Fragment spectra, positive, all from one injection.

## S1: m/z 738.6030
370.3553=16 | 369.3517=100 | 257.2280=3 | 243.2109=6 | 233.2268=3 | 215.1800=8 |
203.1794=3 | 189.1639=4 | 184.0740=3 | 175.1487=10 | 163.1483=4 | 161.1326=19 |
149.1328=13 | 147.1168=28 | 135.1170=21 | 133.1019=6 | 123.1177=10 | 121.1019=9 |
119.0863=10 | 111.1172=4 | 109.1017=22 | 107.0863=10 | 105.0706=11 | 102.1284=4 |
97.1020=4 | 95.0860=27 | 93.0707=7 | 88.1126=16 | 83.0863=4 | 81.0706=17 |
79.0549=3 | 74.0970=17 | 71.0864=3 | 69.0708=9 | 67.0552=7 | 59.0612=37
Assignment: [M+NH4]+ of C47H76O5; a weak lead is CCCCCC(O)C=CC1C(O)CC(=O)C1CC=CCCCC(=O)OC1CCC2(C)C(=CCC3C2CCC2(C)C(C(C)CCCC(C)C)CCC32)C1 or something close to it. Likely class: Steroids and steroid derivatives. (p = 0.51). RT = 10.2 min.
Fragment ions: 67.0552 C5H7+; 69.0708 C5H9+; 81.0706 C6H9+; 93.0707 C7H9+; 95.0860 C7H11+; 105.0706 C8H9+; 107.0863 C8H11+; 109.1017 C8H13+; 111.1172 C8H15+; 119.0863 C9H11+; 121.1019 C9H13+; 123.1177 C9H15+; 133.1019 C10H13+; 135.1170 C10H15+; 147.1168 C11H15+; 149.1328 C11H17+; 161.1326 C12H17+; 175.1487 C13H19+; 215.1800 C16H23+; 243.2109 C18H27+; 369.3517 C27H45+
Ranked candidates for C47H76O5 [M+NH4]+: CCCCCC(O)C=CC1C(O)CC(=O)C1CC=CCCCC(=O)OC1CCC2(C)C(=CCC3C2CCC2(C)C(C(C)CCCC(C)C)CCC32)C1 41%; something else 59%

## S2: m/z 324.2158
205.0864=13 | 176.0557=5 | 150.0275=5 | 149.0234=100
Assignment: [M+NH4]+ of C18H26O4; a weak lead is 2-O-(3-methylbutyl) 1-O-pentyl benzene-1,2-dicarboxylate, CCCCCOC(=O)c1ccccc1C(=O)OCCC(C)C or something close to it. Likely class: Benzene and substituted derivatives. (p = 0.51). RT = 10.4 min.
Fragment ions: 149.0234 C8H5O3+ (loss of C10H25NO)

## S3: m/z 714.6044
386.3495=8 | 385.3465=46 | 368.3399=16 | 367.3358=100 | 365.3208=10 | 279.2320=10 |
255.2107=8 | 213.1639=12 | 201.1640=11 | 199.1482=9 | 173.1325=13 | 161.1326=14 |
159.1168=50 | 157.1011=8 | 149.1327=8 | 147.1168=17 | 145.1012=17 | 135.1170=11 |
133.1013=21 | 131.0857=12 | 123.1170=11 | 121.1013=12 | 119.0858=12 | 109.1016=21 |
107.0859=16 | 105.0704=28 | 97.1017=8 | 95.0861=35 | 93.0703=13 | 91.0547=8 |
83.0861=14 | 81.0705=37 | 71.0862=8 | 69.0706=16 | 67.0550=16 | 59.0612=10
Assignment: C45H80NO5+; most likely C45H76O5 as [M+NH4]+. No structure assigned. (p = 0.81). RT = 10.7 min.
Fragment ions: 67.0550 C5H7+; 69.0706 C5H9+; 71.0862 C5H11+; 81.0705 C6H9+; 83.0861 C6H11+; 91.0547 C7H7+; 93.0703 C7H9+; 95.0861 C7H11+; 97.1017 C7H13+; 105.0704 C8H9+; 107.0859 C8H11+; 109.1016 C8H13+; 119.0858 C9H11+; 121.1013 C9H13+; 123.1170 C9H15+; 131.0857 C10H11+; 133.1013 C10H13+; 135.1170 C10H15+; 145.1012 C11H13+; 147.1168 C11H15+; 149.1327 C11H17+; 157.1011 C12H13+; 159.1168 C12H15+; 161.1326 C12H17+; 173.1325 C13H17+; 199.1482 C15H19+; 201.1640 C15H21+; 213.1639 C16H21+; 255.2107 C19H27+; 279.2320 C18H31O2+; 365.3208 C27H41+; 367.3358 C27H43+; 385.3465 C27H45O+

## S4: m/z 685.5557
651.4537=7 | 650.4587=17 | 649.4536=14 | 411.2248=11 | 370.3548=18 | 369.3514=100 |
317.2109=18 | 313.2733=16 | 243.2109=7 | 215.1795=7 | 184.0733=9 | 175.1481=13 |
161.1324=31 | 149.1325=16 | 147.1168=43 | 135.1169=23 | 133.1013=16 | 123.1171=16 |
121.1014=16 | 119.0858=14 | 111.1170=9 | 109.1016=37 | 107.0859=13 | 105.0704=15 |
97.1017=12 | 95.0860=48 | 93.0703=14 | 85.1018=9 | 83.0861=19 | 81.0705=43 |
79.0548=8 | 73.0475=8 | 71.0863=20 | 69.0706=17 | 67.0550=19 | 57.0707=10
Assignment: By mass alone: 161.1324 C12H17+, 149.1325 C11H17+, 147.1168 C11H15+, 135.1169 C10H15+, 133.1013 C10H13+, 123.1171 C9H15+, 121.1014 C9H13+, 119.0858 C9H11+, 111.1170 C8H15+, 109.1016 C8H13+, 107.0859 C8H11+, 105.0704 C8H9+, 97.1017 C7H13+, 95.0860 C7H11+, 93.0703 C7H9+, 85.1018 C6H13+, 83.0861 C6H11+, 81.0705 C6H9+, 79.0548 C6H7+, 71.0863 C5H11+, 69.0706 C5H9+, 67.0550 C5H7+, 57.0707 C4H9+. Tentative formulas, best first: C47H73O3+ 0.32; C38H78NaO8+ 0.09. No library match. RT = 10.6 min

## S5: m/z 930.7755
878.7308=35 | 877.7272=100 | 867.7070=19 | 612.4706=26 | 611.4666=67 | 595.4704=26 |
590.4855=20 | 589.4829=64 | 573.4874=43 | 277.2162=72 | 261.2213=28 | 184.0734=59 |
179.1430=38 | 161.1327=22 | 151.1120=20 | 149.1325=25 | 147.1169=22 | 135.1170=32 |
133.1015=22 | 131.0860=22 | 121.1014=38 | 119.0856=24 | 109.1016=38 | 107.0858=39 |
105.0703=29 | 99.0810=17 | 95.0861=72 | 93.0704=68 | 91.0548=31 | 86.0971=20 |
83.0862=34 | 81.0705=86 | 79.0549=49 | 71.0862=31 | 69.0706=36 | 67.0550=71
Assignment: By mass alone: 161.1327 C12H17+, 149.1325 C11H17+, 147.1169 C11H15+, 135.1170 C10H15+, 133.1015 C10H13+, 131.0860 C10H11+, 121.1014 C9H13+, 119.0856 C9H11+, 109.1016 C8H13+, 107.0858 C8H11+, 105.0703 C8H9+, 95.0861 C7H11+, 93.0704 C7H9+, 91.0548 C7H7+, 86.0971 C5H12N+, 83.0862 C6H11+, 81.0705 C6H9+, 79.0549 C6H7+, 71.0862 C5H11+, 69.0706 C5H9+, 67.0550 C5H7+. No formula scored well. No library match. RT = 10.7 min

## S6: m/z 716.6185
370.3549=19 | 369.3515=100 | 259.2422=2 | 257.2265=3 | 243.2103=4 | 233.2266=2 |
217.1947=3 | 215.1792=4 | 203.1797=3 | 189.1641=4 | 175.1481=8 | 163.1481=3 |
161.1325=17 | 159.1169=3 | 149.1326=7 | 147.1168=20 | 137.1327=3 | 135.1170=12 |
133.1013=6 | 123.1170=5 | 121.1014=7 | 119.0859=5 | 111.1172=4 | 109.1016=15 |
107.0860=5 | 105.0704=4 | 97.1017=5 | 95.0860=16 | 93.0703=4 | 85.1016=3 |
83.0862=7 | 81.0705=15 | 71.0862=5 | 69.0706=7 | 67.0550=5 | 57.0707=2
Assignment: Tentative formulas, best first: C45H82NO5+ 0.77. Top candidate: [M+NH4]+ of C45H78O5. Assuming C45H82NO5+: main product ions: 369.3515 C27H45+, 243.2103 C18H27+, 215.1792 C16H23+, 189.1641 C14H21+, 175.1481 C13H19+, 161.1325 C12H17+, 149.1326 C11H17+, 147.1168 C11H15+, 135.1170 C10H15+, 133.1013 C10H13+, 123.1170 C9H15+, 121.1014 C9H13+, 119.0859 C9H11+, 109.1016 C8H13+, 107.0860 C8H11+, 97.1017 C7H13+, 95.0860 C7H11+, 93.0703 C7H9+, 83.0862 C6H11+, 81.0705 C6H9+, 71.0862 C5H11+, 69.0706 C5H9+, 67.0550 C5H7+. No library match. RT = 10.5 min

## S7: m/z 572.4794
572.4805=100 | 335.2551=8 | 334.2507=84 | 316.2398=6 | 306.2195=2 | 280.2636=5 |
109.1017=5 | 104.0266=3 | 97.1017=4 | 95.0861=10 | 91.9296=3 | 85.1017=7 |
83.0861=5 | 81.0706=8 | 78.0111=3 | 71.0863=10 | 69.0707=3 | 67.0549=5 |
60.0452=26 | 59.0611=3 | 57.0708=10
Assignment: By mass alone: 109.1017 C8H13+, 95.0861 C7H11+, 85.1017 C6H13+, 83.0861 C6H11+, 81.0706 C6H9+, 71.0863 C5H11+, 67.0549 C5H7+, 60.0452 C2H6NO+, 57.0708 C4H9+. Tentative formulas, best first: C33H67NO4P+ 0.23. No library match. RT = 10.3 min

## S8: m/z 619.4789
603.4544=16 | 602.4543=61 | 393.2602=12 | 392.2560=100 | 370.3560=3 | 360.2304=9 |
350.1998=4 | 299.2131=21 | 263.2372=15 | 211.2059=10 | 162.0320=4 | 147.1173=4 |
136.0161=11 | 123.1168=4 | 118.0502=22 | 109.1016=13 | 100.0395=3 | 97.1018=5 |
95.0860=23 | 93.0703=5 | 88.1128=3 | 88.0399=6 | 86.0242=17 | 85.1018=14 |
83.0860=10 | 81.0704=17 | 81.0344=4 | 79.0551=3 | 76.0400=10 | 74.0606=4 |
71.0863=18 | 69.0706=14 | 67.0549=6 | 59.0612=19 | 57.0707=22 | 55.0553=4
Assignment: Neutral losses: NH3 to 602.4543. Tentative formulas, best first: C35H63N4O5+ 0.68. Assuming C35H63N4O5+: fragment formulas: 602.4543 C35H60N3O5+, 392.2560 C21H34N3O4+, 360.2304 C20H30N3O3+, 299.2131 C19H27N2O+, 263.2372 C18H31O+, 211.2059 C14H27O+, 118.0502 C4H8NO3+, 109.1016 C8H13+, 97.1018 C7H13+, 95.0860 C7H11+, 93.0703 C7H9+, 88.0399 C3H6NO2+, 86.0242 C3H4NO2+, 85.1018 C6H13+, 83.0860 C6H11+, 81.0704 C6H9+, 76.0400 C2H6NO2+, 71.0863 C5H11+, 69.0706 C5H9+, 67.0549 C5H7+, 59.0612 C2H7N2+, 57.0707 C4H9+. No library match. RT = 10.4 min

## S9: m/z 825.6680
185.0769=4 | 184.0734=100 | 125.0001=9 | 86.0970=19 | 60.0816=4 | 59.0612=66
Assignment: By mass alone: 86.0970 C5H12N+, 59.0612 C2H7N2+. No formula scored well. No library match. RT = 10.3 min

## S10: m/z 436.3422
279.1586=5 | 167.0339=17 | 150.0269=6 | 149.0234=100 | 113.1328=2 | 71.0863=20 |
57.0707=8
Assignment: C26H46NO4+; most likely C26H42O4 as [M+NH4]+. No structure assigned. Likely class: Benzene and substituted derivatives. (p = 0.93). RT = 10.6 min.
Fragment ions: 57.0707 C4H9+; 71.0863 C5H11+; 149.0234 C8H5O3+; 167.0339 C8H7O4+; 279.1586 C16H23O4+ (loss of C10H23N)
Ranked candidates for C26H42O4 [M+NH4]+: Dinonyl phthalate, CCCCCCCCCOC(=O)c1ccccc1C(=O)OCCCCCCCCC 11%; Octyl decyl phthalate, CCCCCCCCCCOC(=O)c1ccccc1C(=O)OCCCCCCCC 5%; 1-O-heptyl 2-O-undecyl benzene-1,2-dicarboxylate, CCCCCCCCCCCOC(=O)c1ccccc1C(=O)OCCCCCCC 4%; bis(2-ethylheptyl) benzene-1,2-dicarboxylate, CCCCCC(CC)COC(=O)c1ccccc1C(=O)OCC(CC)CCCCC 3%; something else 77%

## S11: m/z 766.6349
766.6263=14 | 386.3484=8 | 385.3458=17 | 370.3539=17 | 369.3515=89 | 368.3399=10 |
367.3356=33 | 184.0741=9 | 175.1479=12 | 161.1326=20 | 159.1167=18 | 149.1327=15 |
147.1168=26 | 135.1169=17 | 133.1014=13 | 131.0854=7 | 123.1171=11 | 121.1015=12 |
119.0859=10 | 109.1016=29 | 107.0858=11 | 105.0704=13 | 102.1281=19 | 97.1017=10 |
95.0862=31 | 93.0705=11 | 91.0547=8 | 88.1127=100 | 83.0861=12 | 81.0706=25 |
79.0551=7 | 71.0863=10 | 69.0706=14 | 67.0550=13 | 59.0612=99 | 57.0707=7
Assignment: By mass alone: 161.1326 C12H17+, 159.1167 C12H15+, 149.1327 C11H17+, 147.1168 C11H15+, 135.1169 C10H15+, 133.1014 C10H13+, 131.0854 C10H11+, 123.1171 C9H15+, 121.1015 C9H13+, 119.0859 C9H11+, 109.1016 C8H13+, 107.0858 C8H11+, 105.0704 C8H9+, 102.1281 C6H16N+, 97.1017 C7H13+, 95.0862 C7H11+, 93.0705 C7H9+, 91.0547 C7H7+, 88.1127 C5H14N+, 83.0861 C6H11+, 81.0706 C6H9+, 79.0551 C6H7+, 71.0863 C5H11+, 69.0706 C5H9+, 67.0550 C5H7+, 59.0612 C2H7N2+, 57.0707 C4H9+. No formula scored well. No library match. RT = 10.6 min

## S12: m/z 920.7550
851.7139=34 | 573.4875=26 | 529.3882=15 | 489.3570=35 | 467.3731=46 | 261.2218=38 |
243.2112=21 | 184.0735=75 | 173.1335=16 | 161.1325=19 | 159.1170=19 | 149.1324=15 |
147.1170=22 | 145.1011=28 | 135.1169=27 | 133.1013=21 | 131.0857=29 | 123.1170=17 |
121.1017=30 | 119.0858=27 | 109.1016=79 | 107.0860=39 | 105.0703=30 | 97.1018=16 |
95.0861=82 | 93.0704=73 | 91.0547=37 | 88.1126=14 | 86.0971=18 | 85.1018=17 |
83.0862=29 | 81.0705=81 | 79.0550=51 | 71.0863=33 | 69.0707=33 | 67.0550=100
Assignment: By mass alone: 173.1335 C13H17+, 161.1325 C12H17+, 159.1170 C12H15+, 149.1324 C11H17+, 147.1170 C11H15+, 145.1011 C11H13+, 135.1169 C10H15+, 133.1013 C10H13+, 131.0857 C10H11+, 123.1170 C9H15+, 121.1017 C9H13+, 119.0858 C9H11+, 109.1016 C8H13+, 107.0860 C8H11+, 105.0703 C8H9+, 97.1018 C7H13+, 95.0861 C7H11+, 93.0704 C7H9+, 91.0547 C7H7+, 88.1126 C5H14N+, 86.0971 C5H12N+, 85.1018 C6H13+, 83.0862 C6H11+, 81.0705 C6H9+, 79.0550 C6H7+, 71.0863 C5H11+, 69.0707 C5H9+, 67.0550 C5H7+. No formula scored well. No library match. RT = 10.6 min

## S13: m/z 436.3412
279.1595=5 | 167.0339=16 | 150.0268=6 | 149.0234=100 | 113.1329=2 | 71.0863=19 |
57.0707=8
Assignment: C26H46NO4+; most likely C26H42O4 as [M+NH4]+. No structure assigned. Likely class: Benzene and substituted derivatives. (p = 0.93). RT = 10.3 min.
Fragment ions: 57.0707 C4H9+; 71.0863 C5H11+; 149.0234 C8H5O3+; 167.0339 C8H7O4+; 279.1595 C16H23O4+ (loss of C10H23N)
Ranked candidates for C26H42O4 [M+NH4]+: Dinonyl phthalate, CCCCCCCCCOC(=O)c1ccccc1C(=O)OCCCCCCCCC 11%; Octyl decyl phthalate, CCCCCCCCCCOC(=O)c1ccccc1C(=O)OCCCCCCCC 5%; 1-O-heptyl 2-O-undecyl benzene-1,2-dicarboxylate, CCCCCCCCCCCOC(=O)c1ccccc1C(=O)OCCCCCCC 4%; bis(2-ethylheptyl) benzene-1,2-dicarboxylate, CCCCCC(CC)COC(=O)c1ccccc1C(=O)OCC(CC)CCCCC 3%; something else 77%

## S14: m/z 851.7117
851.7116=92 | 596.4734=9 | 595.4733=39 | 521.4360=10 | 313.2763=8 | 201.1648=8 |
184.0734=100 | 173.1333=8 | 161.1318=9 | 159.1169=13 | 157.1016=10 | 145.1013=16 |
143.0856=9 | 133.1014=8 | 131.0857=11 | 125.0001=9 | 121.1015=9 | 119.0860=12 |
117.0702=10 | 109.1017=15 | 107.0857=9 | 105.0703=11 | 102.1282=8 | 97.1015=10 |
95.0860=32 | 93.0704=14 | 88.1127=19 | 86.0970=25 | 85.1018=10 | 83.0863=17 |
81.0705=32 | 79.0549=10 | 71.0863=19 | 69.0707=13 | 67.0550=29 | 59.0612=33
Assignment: By mass alone: 173.1333 C13H17+, 159.1169 C12H15+, 157.1016 C12H13+, 145.1013 C11H13+, 143.0856 C11H11+, 133.1014 C10H13+, 131.0857 C10H11+, 121.1015 C9H13+, 119.0860 C9H11+, 117.0702 C9H9+, 109.1017 C8H13+, 107.0857 C8H11+, 105.0703 C8H9+, 102.1282 C6H16N+, 97.1015 C7H13+, 95.0860 C7H11+, 93.0704 C7H9+, 88.1127 C5H14N+, 86.0970 C5H12N+, 85.1018 C6H13+, 83.0863 C6H11+, 81.0705 C6H9+, 79.0549 C6H7+, 71.0863 C5H11+, 69.0707 C5H9+, 67.0550 C5H7+, 59.0612 C2H7N2+. No formula scored well. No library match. RT = 10.7 min

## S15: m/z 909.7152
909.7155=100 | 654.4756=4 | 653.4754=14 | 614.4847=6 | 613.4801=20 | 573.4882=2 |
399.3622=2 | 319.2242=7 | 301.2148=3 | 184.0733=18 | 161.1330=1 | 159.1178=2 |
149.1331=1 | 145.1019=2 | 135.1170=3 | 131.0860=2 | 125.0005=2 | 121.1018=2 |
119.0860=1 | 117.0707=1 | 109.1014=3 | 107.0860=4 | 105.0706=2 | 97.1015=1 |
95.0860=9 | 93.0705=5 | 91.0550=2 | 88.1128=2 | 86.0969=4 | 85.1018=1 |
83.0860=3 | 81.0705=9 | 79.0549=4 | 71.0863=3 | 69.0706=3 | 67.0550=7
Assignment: By mass alone: 159.1178 C12H15+, 149.1331 C11H17+, 145.1019 C11H13+, 135.1170 C10H15+, 131.0860 C10H11+, 121.1018 C9H13+, 119.0860 C9H11+, 117.0707 C9H9+, 109.1014 C8H13+, 107.0860 C8H11+, 105.0706 C8H9+, 97.1015 C7H13+, 95.0860 C7H11+, 93.0705 C7H9+, 91.0550 C7H7+, 88.1128 C5H14N+, 86.0969 C5H12N+, 83.0860 C6H11+, 81.0705 C6H9+, 79.0549 C6H7+, 71.0863 C5H11+, 69.0706 C5H9+, 67.0550 C5H7+. No formula scored well. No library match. RT = 10.5 min

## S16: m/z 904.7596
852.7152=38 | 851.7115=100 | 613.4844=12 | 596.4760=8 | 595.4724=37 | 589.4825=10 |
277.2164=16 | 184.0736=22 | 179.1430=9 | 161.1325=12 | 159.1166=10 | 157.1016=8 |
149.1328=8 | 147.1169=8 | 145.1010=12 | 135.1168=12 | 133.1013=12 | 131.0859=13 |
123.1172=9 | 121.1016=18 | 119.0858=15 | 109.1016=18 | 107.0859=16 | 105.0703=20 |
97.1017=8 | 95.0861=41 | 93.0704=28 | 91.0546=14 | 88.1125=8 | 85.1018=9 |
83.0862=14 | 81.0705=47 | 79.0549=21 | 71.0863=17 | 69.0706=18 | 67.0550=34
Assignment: Best ion formula, uncertain: C55H102NO8+. Another ion of the same compound would help confirm this. (p = 0.80). RT = 10.6 min.
Fragment ions: 67.0550 C5H7+; 69.0706 C5H9+; 71.0863 C5H11+; 79.0549 C6H7+; 81.0705 C6H9+; 83.0862 C6H11+; 85.1018 C6H13+; 91.0546 C7H7+; 93.0704 C7H9+; 95.0861 C7H11+; 97.1017 C7H13+; 105.0703 C8H9+; 107.0859 C8H11+; 109.1016 C8H13+; 119.0858 C9H11+; 121.1016 C9H13+; 123.1172 C9H15+; 131.0859 C10H11+; 133.1013 C10H13+; 135.1168 C10H15+; 145.1010 C11H13+; 147.1169 C11H15+; 149.1328 C11H17+; 157.1016 C12H13+; 159.1166 C12H15+; 161.1325 C12H17+; 179.1430 C12H19O+; 277.2164 C18H29O2+; 589.4825 C37H65O5+; 851.7115 C55H95O6+ (loss of 2 H2O + NH3)

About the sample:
Species: Homo sapiens
Extract: chloroform/methanol (2:1)
Material: plasma
Study: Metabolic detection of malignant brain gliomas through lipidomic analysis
